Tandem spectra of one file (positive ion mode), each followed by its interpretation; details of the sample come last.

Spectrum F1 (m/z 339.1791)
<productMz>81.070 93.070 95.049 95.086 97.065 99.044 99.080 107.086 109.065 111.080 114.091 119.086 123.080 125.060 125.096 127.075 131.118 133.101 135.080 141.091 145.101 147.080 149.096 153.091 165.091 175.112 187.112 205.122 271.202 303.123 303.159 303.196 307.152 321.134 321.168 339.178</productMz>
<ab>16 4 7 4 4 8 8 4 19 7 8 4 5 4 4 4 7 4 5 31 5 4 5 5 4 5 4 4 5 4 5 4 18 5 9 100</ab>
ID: Ion formula probably C16H28NaO6+. This scan alone may not settle the call. Estimated probability 0.70. Retention 5.2 min.
Fragment ions: 81.070: C6H9+; 93.070: C7H9+; 95.049: C6H7O+; 95.086: C7H11+; 97.065: C6H9O+; 99.044: C5H7O2+; 99.080: C6H11O+; 107.086: C8H11+; 109.065: C7H9O+; 111.080: C7H11O+; 119.086: C9H11+; 125.060: C7H9O2+; 125.096: C8H13O+; 127.075: C7H11O2+; 141.091: C8H13O2+ loss of C8H15NaO4; 145.101: C11H13+ loss of C5H15NaO6; 147.080: C10H11O+ loss of C6H17NaO5; 153.091: C9H13O2+ loss of C7H15NaO4; 165.091: C10H13O2+ loss of C6H15NaO4; 175.112: C12H15O+ loss of C4H13NaO5; 187.112: C13H15O+ loss of C3H13NaO5; 205.122: C13H17O2+ loss of C3H11NaO4; 307.152: C15H24NaO5+ loss of CH4O; 339.178: C16H28NaO6+ precursor

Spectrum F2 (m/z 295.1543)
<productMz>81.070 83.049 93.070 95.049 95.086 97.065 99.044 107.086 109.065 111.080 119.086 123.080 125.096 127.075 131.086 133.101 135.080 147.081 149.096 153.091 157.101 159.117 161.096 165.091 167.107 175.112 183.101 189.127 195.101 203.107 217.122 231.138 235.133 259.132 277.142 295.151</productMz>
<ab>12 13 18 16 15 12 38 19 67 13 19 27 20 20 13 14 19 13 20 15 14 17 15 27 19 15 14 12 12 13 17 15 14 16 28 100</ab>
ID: Losses from the precursor: H2O to 277.142, 2 H2O to 259.132, C2H4O2 to 235.133, CH2O2 + H2O to 231.138. Low-mass fragments fit 167.107 C10H15O2+, 165.091 C10H13O2+, 159.117 C12H15+, 157.101 C12H13+, 153.091 C9H13O2+, 131.086 C10H11+, 127.075 C7H11O2+, 125.096 C8H13O+, 119.086 C9H11+, 111.080 C7H11O+, 109.065 C7H9O+, 107.086 C8H11+, 99.044 C5H7O2+, 97.065 C6H9O+, 95.086 C7H11+, 95.049 C6H7O+, 93.070 C7H9+, 83.049 C5H7O+, 81.070 C6H9+. Formula: undetermined. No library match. Retention 5.5 min.

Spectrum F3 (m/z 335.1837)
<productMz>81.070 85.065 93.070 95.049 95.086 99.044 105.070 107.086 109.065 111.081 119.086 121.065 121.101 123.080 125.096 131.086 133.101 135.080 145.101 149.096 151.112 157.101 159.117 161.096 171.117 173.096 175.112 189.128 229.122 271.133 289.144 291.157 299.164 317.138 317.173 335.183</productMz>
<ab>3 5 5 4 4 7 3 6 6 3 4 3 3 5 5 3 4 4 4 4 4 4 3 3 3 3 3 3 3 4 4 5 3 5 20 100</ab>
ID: C17H28NaO5+; most likely C17H28O5 as [M+Na]+. No structure assigned. This ion alone may not settle the call. Estimated probability 0.76. Retention 5.5 min.
Fragment ions: 81.070: C6H9+; 85.065: C5H9O+; 93.070: C7H9+; 95.049: C6H7O+; 95.086: C7H11+; 99.044: C5H7O2+; 105.070: C8H9+; 107.086: C8H11+; 109.065: C7H9O+; 111.081: C7H11O+; 119.086: C9H11+; 121.065: C8H9O+; 125.096: C8H13O+; 131.086: C10H11+; 145.101: C11H13+ loss of C6H15NaO5; 151.112: C10H15O+ loss of C7H13NaO4; 157.101: C12H13+ loss of C5H15NaO5; 159.117: C12H15+ loss of C5H13NaO5; 161.096: C11H13O+ loss of C6H15NaO4; 171.117: C13H15+ loss of C4H13NaO5; 173.096: C12H13O+ loss of C5H15NaO4; 175.112: C12H15O+ loss of C5H13NaO4; 189.128: C13H17O+ loss of C4H11NaO4; 229.122: C15H17O2+ loss of C2H11NaO3; 291.157: C15H24NaO4+ loss of C2H4O; 317.173: C17H26NaO4+ loss of H2O; 335.183: C17H28NaO5+ precursor

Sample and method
Source given for the study: environmental samples
Acquired on: Q Exactive
Study design: Non-targeted metabolomics of dissolved organic matter extracted from seawater of a Patagonian fjord. Samples were taken at several stations and depths.
Preparation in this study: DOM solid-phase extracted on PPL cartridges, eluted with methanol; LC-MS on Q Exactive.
Extract: PPL solid-phase extraction, methanol
Material: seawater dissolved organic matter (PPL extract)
Setting: water depth 12 m
Data set: DOM - Patagonia Fjord
